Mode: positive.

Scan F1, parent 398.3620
81.071 14 C6H9+
86.098 28
109.099 15
121.099 11
132.072 13
132.101 100 C6H14NO2+
175.112 12 C12H15O+
184.070 9
219.209 8
267.115 10
-> Tentatively 4-methyl-2-(octadecanoylamino)pentanoic acid, CCCCCCCCCCCCCCCCCC(=O)NC(CC(C)C)C(=O)O or a related isomer (C24H47NO3, [M+H]+). Likely class: Carboxylic acids and derivatives. It comes off at 8.0 min.
Ranked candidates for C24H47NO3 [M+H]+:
- 23% 4-methyl-2-(octadecanoylamino)pentanoic acid, CCCCCCCCCCCCCCCCCC(=O)NC(CC(C)C)C(=O)O
- 6% 2-(octadecanoylamino)hexanoic acid, CCCCCCCCCCCCCCCCCC(=O)NC(CCCC)C(=O)O
- 71% not listed

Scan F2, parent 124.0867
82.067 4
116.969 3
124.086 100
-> Best ion formula, uncertain: C6H10N3+. This scan alone may not settle the call. It comes off at 8.0 min.

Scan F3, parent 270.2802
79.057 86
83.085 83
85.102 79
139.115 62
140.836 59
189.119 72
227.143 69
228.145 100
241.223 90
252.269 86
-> Ion formula C17H36NO+; adduct and structure open. This scan alone may not settle the call. It comes off at 8.0 min.

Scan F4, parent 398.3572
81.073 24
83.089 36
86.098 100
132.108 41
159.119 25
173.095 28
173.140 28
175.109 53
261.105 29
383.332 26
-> Best ion formula, uncertain: C24H48NO3+. This scan alone may not settle the call. Much of the strong signal is not assigned to this ion. It comes off at 8.0 min.

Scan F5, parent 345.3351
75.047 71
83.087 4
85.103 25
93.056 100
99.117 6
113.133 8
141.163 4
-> Ion formula C21H45O3+; adduct and structure open. This scan alone may not settle the call. It comes off at 8.0 min.

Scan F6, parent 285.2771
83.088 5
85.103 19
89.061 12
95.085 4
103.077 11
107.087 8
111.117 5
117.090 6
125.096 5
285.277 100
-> Ion formula C18H37O2+; adduct and structure open. It comes off at 8.0 min.

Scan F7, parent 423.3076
95.086 3 C7H11+
121.101 4 C9H13+
135.116 3 C10H15+
149.133 5 C11H17+
165.092 13 C10H13O2+
177.088 3
377.223 4
379.221 3
395.231 3
423.308 100 C25H43O5+ (precursor)
-> Best ion formula, uncertain: C25H43O5+. It comes off at 8.0 min.
Ranked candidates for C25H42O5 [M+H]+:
- 14% muqubilin B, C=C1CCCC(C)(C)C1(O)CCC(C)=CCCC1(C)CCC(C(C)C(=O)OC)OO1
- 8% Tasnemoxide C, C=C(CCCC1(C)CCC(C(C)C(=O)OC)OO1)CCC1(O)C(=C)CCCC1(C)C
- 78% not listed

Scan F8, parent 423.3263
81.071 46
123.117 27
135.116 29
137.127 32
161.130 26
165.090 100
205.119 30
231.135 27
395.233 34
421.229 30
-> Fragments with one fitting formula: 123.117 C9H15+. Formula: undetermined. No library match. It comes off at 8.1 min.

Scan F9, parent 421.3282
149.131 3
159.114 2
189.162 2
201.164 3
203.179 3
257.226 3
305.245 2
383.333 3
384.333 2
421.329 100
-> Ion formula C26H45O4+; adduct and structure open. It comes off at 8.1 min.

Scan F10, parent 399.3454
109.100 14 C8H13+
115.078 10
117.091 20 C6H13O2+
135.114 16
137.129 10
149.132 13 C11H17+
247.245 23
265.251 100 C18H33O+
266.251 19
283.258 28
-> Ion C24H47O4+, likely [M+H]+ of C24H46O4; structure open. Likely class: Fatty Acyls. It comes off at 8.1 min.

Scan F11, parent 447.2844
146.107 4
148.057 7
170.100 5
187.035 79 C9H8NaO3+
188.037 15
188.152 4
205.046 7
445.265 4
445.382 4
447.286 100 C28H40NaO3+ (precursor)
-> Ion C28H40NaO3+, likely [M+Na]+ of C28H40O3; structure open. This scan alone may not settle the call. It comes off at 8.2 min.

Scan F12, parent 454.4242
224.237 18 C15H30N+
236.236 70 C16H30N+
252.265 16
254.250 18
264.267 100 C18H34N+
265.272 29
282.275 50
283.290 16
436.416 91 C28H54NO2+ loss of H2O
437.409 20
-> Ion C28H56NO3+, likely [M+H]+ of C28H55NO3; structure open. Likely class: Sphingolipids. It comes off at 8.2 min.

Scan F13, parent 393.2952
113.142 5
121.103 5
123.117 5 C9H15+
147.114 10
149.022 100 C8H5O3+
150.024 15
157.017 7
167.032 27 C8H7O4+
189.003 6
393.296 95 C24H41O4+ (precursor)
-> Best ion formula, uncertain: C24H41O4+. This scan alone may not settle the call. It comes off at 8.2 min.

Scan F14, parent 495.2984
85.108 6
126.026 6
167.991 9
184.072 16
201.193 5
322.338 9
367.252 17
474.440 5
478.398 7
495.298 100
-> Formula: undetermined. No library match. It comes off at 8.2 min.

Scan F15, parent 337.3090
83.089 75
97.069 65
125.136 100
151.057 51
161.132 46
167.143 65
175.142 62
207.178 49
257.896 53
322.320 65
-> Best ion formula, uncertain: C22H41O2+. It comes off at 8.2 min.

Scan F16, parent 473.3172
249.065 53 C13H14O3P+
305.127 53 C17H22O3P+
306.134 17
361.189 100 C21H30O3P+
362.195 30
413.267 14
417.254 38 C25H38O3P+ loss of C4H8
471.282 14
471.341 97
473.318 68 C29H46O3P+ (precursor)
-> Ion C29H46O3P+, likely [M+H]+ of C29H45O3P; structure open. Likely class: Benzene and substituted derivatives. This scan alone may not settle the call. It comes off at 8.2 min.
Ranked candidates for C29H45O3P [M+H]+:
- 20% CC(C)(C)c1ccc(OP(C)(=O)Oc2ccc(C(C)(C)C)cc2C(C)(C)C)c(C(C)(C)C)c1
- 11% bis(2,4-ditert-butylphenyl) methyl phosphite, COP(Oc1ccc(C(C)(C)C)cc1C(C)(C)C)Oc1ccc(C(C)(C)C)cc1C(C)(C)C
- 9% Cc1cc(C(C)(C)C)c(OP(O)Oc2ccc(C(C)(C)C)cc2C(C)(C)C)c(C(C)(C)C)c1
- 60% not listed

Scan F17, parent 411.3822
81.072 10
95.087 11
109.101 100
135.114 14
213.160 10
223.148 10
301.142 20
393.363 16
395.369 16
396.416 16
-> Best ion formula, uncertain: C26H51O3+. It comes off at 8.3 min.

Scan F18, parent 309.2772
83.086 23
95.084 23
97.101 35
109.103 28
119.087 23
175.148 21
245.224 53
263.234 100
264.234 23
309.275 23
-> Ion formula C20H37O2+; adduct and structure open. This scan alone may not settle the call. Much of the strong signal is not assigned to this ion. It comes off at 8.3 min.

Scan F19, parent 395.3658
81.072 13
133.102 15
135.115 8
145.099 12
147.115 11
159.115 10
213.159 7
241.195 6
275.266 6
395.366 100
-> Best ion formula, uncertain: C29H47+. This scan alone may not settle the call. It comes off at 8.3 min.

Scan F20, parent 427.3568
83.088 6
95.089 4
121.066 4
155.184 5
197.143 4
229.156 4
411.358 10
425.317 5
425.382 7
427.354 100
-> Best ion formula, uncertain: C29H47O2+. This scan alone may not settle the call. It comes off at 8.3 min.

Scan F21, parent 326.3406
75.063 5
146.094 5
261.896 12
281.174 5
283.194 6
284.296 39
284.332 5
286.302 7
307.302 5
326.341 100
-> Best ion formula, uncertain: C21H44NO+. It comes off at 8.3 min.

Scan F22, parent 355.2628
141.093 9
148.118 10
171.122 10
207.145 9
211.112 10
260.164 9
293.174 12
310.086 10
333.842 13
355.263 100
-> Best ion formula, uncertain: C24H35O2+. This scan alone may not settle the call. It comes off at 8.3 min.

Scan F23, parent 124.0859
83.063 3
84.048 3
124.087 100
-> Ion formula C6H10N3+; adduct and structure open. This scan alone may not settle the call. It comes off at 8.4 min.

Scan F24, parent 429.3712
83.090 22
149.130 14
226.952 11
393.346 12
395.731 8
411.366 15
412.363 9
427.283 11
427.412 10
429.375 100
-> Best ion formula, uncertain: C29H49O2+. It comes off at 8.4 min.

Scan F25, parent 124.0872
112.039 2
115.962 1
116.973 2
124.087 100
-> Best ion formula, uncertain: C6H10N3+. This scan alone may not settle the call. It comes off at 8.5 min.

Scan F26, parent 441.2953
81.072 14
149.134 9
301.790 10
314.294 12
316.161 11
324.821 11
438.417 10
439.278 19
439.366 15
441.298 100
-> Ion formula C26H42NaO4+; adduct and structure open. Another ion of the same compound would help confirm this. It comes off at 8.5 min.

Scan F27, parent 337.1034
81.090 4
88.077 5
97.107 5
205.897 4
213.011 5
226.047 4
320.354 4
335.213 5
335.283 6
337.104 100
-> Best ion formula, uncertain: C18H18NaO5+. This scan alone may not settle the call. It comes off at 8.5 min.

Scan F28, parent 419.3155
85.105 48
127.147 45 C9H19+
128.154 4
149.023 100 C8H5O3+
150.026 10
167.032 15
231.144 4
275.160 11
293.172 14 C17H25O4+
294.173 6
-> Ion C26H43O4+, likely [M+H]+ of C26H42O4; structure open. Likely class: Benzene and substituted derivatives. This scan alone may not settle the call. It comes off at 8.5 min.
Ranked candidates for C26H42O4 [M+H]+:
- 9% Diisononyl phthalate, CC(C)CCCCCCOC(=O)c1ccccc1C(=O)OCCCCCCC(C)C
- 4% bis(4,5,5-trimethylhexyl) benzene-1,2-dicarboxylate, CC(CCCOC(=O)c1ccccc1C(=O)OCCCC(C)C(C)(C)C)C(C)(C)C
- 4% Octyl decyl phthalate, CCCCCCCCCCOC(=O)c1ccccc1C(=O)OCCCCCCCC
- 3% bis(4,5-dimethylheptyl) benzene-1,2-dicarboxylate, CCC(C)C(C)CCCOC(=O)c1ccccc1C(=O)OCCCC(C)C(C)CC
- 3% Dinonyl phthalate, CCCCCCCCCOC(=O)c1ccccc1C(=O)OCCCCCCCCC
- 77% not listed

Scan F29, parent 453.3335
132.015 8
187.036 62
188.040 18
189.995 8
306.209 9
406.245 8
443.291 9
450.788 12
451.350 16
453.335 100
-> Best ion formula, uncertain: C30H45O3+. Much of the strong signal is not assigned to this ion. It comes off at 8.6 min.

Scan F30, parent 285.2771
85.106 10
95.085 9 C7H11+
103.077 9
149.138 9
239.232 7
257.245 100 C16H33O2+ loss of C2H4
258.248 17
275.255 41
276.259 8
285.279 40 C18H37O2+ (precursor)
-> Tentatively ethyl hexadecanoate, CCCCCCCCCCCCCCCC(=O)OCC or a related isomer (C18H36O2, [M+H]+). Likely class: Fatty Acyls. It comes off at 8.6 min.
Ranked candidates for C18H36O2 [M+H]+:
- 56% ethyl hexadecanoate, CCCCCCCCCCCCCCCC(=O)OCC
- 44% not listed

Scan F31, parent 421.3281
85.103 10
127.148 8 C9H19+
128.150 2
149.023 23 C8H5O3+
150.030 2
167.032 1
293.172 1 C17H25O4+
333.280 2 C22H37O2+ loss of C4H8O2
421.328 100 C26H45O4+ (precursor)
-> Best ion formula, uncertain: C26H45O4+. This scan alone may not settle the call. It comes off at 8.6 min.

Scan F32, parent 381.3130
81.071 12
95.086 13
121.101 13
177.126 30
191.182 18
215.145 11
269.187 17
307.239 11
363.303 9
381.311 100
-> Best ion formula, uncertain: C27H41O+. It comes off at 8.6 min.

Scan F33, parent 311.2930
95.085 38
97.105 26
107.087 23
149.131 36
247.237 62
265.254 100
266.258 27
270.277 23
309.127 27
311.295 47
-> Ion C20H39O2+, likely [M+H]+ of C20H38O2; structure open. Much of the strong signal is not assigned to this ion. It comes off at 8.6 min.

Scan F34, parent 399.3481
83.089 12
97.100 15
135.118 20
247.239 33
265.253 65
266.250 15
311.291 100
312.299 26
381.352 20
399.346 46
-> Ion formula C24H47O4+; adduct and structure open. This scan alone may not settle the call. It comes off at 8.6 min.

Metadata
Organism: Homo sapiens
Instrument: impact
Method: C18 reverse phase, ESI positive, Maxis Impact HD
Clinical group: healthy
Material: feces
Time: day 12
Extract: ethanol-water (9:1)
Dataset: Malawi Legume Study
Repository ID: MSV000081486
